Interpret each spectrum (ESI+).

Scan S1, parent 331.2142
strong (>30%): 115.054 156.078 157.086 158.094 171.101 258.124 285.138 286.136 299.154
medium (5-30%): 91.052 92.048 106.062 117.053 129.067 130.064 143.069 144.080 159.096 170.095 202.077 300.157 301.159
Best ion formula, uncertain: C23H27N2+. A better scan would help confirm this. Some main peaks are unassigned, so the spectrum may be mixed. tR 106 s.

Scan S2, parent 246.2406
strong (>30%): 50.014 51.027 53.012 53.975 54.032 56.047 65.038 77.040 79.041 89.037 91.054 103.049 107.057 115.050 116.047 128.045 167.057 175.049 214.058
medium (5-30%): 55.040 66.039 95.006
Best ion formula, uncertain: C14H32NO2+. A better scan would help confirm this. Some main peaks are unassigned, so the spectrum may be mixed. tR 103 s.

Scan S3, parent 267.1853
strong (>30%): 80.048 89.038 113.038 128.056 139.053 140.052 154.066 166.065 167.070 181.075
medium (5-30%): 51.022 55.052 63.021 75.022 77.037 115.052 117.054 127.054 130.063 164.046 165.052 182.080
Likely calcium adduct ion: CaC14H29NO+. tR 104 s.

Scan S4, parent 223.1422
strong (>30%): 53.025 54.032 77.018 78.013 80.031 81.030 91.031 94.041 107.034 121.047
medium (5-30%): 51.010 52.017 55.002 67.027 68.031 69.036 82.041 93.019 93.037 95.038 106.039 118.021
Best ion formula, uncertain: C12H19N2O2+. A better scan would help confirm this. Some main peaks are unassigned, so the spectrum may be mixed. tR 101 s.

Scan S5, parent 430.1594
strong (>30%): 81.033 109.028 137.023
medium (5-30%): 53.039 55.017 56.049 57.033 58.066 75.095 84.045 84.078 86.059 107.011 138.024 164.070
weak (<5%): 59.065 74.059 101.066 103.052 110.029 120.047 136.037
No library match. Tentative formulas, best first: C21H24N3O7+ 0.23. By mass alone: 86.059 C4H8NO+, 84.045 C4H6NO+, 58.066 C3H8N+, 57.033 C3H5O+, 56.049 C3H6N+, 55.017 C3H3O+, 53.039 C4H5+. tR 105 s.

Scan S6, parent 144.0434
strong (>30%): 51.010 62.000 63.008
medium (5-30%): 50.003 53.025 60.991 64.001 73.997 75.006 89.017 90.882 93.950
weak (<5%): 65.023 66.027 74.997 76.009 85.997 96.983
Composition C9H6NO+; not identified further. A better scan would help confirm this. Some main peaks are unassigned, so the spectrum may be mixed. tR 102 s.

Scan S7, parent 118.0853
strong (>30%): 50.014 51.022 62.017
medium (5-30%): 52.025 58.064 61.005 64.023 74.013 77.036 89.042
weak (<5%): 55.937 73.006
Composition C5H12NO2+; not identified further. A better scan would help confirm this. tR 100 s.
Assigned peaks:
  58.064 C3H8N+ loss of C2H4O2
  51.022 C4H3+ loss of CH9NO2

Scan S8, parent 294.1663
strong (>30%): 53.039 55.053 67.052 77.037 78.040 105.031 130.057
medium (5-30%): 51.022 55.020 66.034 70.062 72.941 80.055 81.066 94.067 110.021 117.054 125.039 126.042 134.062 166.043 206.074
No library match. No formula scored well. By mass alone: 117.054 C5H9O3+, 66.034 C4H4N+, 55.053 C4H7+, 53.039 C4H5+. tR 110 s.

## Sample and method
Source: Antarctic bacteria
Instrument: Agilent QTOF
Treatment: lipopolysaccharide (LPS)
Medium: M2
Study: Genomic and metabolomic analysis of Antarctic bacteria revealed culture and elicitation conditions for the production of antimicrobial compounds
